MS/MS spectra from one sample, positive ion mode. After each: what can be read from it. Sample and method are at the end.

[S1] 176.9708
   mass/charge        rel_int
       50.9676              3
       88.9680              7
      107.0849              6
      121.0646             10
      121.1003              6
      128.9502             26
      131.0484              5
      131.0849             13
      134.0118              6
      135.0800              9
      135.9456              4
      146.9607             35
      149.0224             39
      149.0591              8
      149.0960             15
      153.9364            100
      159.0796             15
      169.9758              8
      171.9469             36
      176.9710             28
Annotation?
Mass differences fit CH2O to 146.9607. No formula scored well. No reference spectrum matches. RT = 8.5 min

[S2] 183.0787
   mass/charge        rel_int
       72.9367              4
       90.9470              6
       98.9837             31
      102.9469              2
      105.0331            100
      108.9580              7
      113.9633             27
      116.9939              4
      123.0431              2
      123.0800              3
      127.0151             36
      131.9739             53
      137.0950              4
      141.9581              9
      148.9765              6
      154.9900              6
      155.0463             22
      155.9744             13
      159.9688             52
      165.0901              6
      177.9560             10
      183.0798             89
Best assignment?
Mass differences fit C6H6 to 105.0331. Tentative composition C13H11O+. The call may need more than this one scan. Much of the strong signal is not assigned to this ion. RT = 9.3 min

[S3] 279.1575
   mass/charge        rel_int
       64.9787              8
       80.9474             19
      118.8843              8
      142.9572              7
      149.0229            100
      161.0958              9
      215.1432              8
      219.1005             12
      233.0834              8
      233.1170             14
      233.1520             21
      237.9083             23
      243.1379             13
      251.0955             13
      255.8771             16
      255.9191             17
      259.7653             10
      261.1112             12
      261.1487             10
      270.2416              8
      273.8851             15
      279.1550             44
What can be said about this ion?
Mass differences fit 2 H2O to 243.1379, CH2O2 to 233.1520, C2H6O to 233.1170. C16H23O4+; most likely C16H22O4 as [M+H]+. No structure assigned. Class: Benzene and substituted derivatives. RT = 8.9 min.
Structure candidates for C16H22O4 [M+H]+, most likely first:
  6% Octyl hydrogen phthalate, CCCCCCCCOC(=O)c1ccccc1C(=O)O
  4% Diisobutyl phthalate, CC(C)COC(=O)c1ccccc1C(=O)OCC(C)C
  90% other

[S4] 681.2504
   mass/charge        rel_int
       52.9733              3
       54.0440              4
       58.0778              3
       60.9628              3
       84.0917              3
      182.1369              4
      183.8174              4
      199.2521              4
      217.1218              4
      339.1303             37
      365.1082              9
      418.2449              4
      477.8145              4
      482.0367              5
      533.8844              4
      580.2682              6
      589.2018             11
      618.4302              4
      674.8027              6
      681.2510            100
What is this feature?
C35H38N4NaO9+; most likely C35H38N4O9 as [M+Na]+. No structure assigned. Class: Benzene and substituted derivatives. This ion alone may not settle the call. RT = 7.3 min

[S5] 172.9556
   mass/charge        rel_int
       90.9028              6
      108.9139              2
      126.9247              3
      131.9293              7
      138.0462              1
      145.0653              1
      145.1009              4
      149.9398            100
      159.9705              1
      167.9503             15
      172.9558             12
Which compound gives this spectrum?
Reads as inorganic or metal-containing ion. RT = 9.4 min

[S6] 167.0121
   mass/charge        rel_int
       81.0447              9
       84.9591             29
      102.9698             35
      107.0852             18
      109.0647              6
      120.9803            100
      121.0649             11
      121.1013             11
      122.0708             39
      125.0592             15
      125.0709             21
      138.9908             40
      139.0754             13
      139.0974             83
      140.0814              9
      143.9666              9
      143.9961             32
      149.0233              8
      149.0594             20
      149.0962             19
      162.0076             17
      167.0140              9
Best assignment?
No formula scored well. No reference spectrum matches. RT = 8.6 min

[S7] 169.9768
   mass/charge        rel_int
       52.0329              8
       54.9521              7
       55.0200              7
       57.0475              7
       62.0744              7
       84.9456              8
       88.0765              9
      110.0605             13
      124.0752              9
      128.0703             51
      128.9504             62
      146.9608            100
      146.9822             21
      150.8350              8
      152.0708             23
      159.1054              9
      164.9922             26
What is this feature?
Reads as inorganic or metal-containing ion. RT = 7.2 min

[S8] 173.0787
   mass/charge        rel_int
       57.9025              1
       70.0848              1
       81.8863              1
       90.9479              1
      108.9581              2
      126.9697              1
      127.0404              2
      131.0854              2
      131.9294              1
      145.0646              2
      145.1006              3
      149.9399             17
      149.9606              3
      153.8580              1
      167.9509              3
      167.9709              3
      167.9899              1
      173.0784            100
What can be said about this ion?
No formula scored well. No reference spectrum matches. RT = 7.6 min

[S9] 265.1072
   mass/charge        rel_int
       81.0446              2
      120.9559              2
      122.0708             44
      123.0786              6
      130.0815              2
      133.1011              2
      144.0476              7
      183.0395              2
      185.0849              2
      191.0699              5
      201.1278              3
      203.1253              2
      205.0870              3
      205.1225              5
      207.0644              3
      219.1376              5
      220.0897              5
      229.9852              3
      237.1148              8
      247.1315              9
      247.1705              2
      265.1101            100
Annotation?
By mass alone: 81.0446 C4H5N2+. Candidate ion formulas, none certain: C15H13N4O+ (score 0.09, explains 32%). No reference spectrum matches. RT = 8.6 min

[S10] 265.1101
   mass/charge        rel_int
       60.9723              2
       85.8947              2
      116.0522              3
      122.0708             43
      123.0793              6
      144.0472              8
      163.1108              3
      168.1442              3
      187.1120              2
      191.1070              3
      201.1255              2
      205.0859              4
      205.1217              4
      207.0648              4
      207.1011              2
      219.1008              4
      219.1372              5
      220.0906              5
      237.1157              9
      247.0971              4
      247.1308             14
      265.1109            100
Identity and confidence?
Mass differences fit CO to 237.1157. Tentative composition C12H17N4OS+. RT = 7.7 min

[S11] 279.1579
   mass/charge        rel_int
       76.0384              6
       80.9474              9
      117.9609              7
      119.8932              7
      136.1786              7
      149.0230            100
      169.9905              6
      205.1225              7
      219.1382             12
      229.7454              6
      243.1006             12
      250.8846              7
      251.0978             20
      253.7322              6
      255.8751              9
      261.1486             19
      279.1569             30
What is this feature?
Mass differences fit H2O to 261.1486, C2H4O2 to 219.1382. C16H23O4+; most likely C16H22O4 as [M+H]+. No structure assigned. Class: Benzene and substituted derivatives. RT = 9.5 min.
Structure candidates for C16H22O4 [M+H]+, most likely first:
  5% Octyl hydrogen phthalate, CCCCCCCCOC(=O)c1ccccc1C(=O)O
  4% Diisobutyl phthalate, CC(C)COC(=O)c1ccccc1C(=O)OCC(C)C
  3% Dibutyl phthalate, CCCCOC(=O)c1ccccc1C(=O)OCCCC
  88% other

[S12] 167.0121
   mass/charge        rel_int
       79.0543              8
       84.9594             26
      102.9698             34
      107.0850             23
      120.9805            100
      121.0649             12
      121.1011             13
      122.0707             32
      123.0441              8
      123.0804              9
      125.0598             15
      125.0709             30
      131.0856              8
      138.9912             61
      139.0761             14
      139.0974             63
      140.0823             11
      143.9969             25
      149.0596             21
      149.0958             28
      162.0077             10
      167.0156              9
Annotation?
No formula scored well. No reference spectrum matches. RT = 7.5 min

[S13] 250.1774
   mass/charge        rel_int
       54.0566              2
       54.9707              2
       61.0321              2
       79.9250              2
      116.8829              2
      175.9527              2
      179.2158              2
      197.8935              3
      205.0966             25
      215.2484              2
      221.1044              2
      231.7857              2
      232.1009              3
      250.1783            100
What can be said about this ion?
Composition C13H25NNaO2+; not identified further. This ion alone may not settle the call. RT = 7.7 min

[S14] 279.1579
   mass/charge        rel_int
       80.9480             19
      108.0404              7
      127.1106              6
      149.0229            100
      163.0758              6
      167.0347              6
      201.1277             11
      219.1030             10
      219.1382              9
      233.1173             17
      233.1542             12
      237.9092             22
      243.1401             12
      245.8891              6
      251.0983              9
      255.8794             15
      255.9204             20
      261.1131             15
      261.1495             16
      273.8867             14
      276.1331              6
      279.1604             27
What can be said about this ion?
Mass differences fit C2H6O to 233.1173. C16H23O4+; most likely C16H22O4 as [M+H]+. No structure assigned. RT = 7.7 min

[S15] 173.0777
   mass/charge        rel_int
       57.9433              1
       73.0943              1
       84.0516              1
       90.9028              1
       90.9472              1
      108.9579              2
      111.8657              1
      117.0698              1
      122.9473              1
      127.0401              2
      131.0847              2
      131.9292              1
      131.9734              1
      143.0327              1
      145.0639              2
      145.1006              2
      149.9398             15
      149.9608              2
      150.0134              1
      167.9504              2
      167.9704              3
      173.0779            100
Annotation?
Tentative composition C6H14NaO4+. RT = 8.2 min

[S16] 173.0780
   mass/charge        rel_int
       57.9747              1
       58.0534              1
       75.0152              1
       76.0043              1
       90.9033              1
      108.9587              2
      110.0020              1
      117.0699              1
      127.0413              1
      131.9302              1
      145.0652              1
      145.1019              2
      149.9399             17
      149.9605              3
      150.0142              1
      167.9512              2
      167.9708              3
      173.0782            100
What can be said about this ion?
Tentative composition C6H14NaO4+. RT = 8.7 min

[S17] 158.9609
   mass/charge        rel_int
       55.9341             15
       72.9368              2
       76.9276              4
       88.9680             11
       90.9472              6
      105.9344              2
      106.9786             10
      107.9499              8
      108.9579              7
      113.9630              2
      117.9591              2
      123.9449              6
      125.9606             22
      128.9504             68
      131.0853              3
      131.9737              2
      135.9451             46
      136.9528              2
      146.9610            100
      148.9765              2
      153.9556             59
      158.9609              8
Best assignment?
Reads as inorganic or metal-containing ion. RT = 7.3 min

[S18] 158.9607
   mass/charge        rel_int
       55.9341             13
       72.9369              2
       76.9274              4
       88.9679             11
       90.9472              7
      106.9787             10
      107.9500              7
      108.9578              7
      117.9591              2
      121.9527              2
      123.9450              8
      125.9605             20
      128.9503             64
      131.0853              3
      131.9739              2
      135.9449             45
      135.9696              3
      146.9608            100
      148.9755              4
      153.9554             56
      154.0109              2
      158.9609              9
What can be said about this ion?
Reads as inorganic or metal-containing ion. RT = 8.4 min

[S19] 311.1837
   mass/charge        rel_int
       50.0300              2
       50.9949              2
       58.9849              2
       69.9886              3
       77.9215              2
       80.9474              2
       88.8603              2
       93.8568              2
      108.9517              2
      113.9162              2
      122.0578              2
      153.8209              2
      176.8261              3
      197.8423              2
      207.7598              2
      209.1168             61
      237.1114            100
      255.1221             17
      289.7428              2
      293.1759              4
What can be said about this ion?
Mass differences fit C4H8 to 255.1221. Tentative composition C17H27O5+. The call may need more than this one scan. RT = 8.4 min

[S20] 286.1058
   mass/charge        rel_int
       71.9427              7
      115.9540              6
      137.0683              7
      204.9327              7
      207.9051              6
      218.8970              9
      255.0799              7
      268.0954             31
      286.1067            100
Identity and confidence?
Mass differences fit H2O to 268.0954. [M+H]+ of C16H15NO4; best candidate, uncertain: Coumarin 343, O=C(O)c1cc2cc3c4c(c2oc1=O)CCCN4CCC3. RT = 8.9 min

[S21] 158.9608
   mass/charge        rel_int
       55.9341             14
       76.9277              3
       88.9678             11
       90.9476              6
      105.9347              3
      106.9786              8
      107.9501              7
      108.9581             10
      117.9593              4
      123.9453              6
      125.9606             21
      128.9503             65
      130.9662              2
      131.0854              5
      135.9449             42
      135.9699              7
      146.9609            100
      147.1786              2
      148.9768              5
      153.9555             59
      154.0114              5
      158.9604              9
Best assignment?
Reads as inorganic or metal-containing ion. RT = 9.3 min

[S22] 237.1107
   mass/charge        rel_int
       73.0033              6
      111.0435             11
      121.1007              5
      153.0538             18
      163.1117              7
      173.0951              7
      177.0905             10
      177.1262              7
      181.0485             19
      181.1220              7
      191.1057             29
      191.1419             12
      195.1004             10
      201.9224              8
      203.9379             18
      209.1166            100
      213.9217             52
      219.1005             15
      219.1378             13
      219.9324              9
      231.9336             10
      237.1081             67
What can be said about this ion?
Mass differences fit H2O to 219.1005, CO to 209.1166, CH2O2 to 191.1057, C4H8 to 181.0485. By mass alone: 163.1117 C11H15O+. No formula scored well. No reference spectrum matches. RT = 8.7 min

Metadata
Mass spectrometer: LTQ Orbitrap Elite
This injection: run type: blank
Study: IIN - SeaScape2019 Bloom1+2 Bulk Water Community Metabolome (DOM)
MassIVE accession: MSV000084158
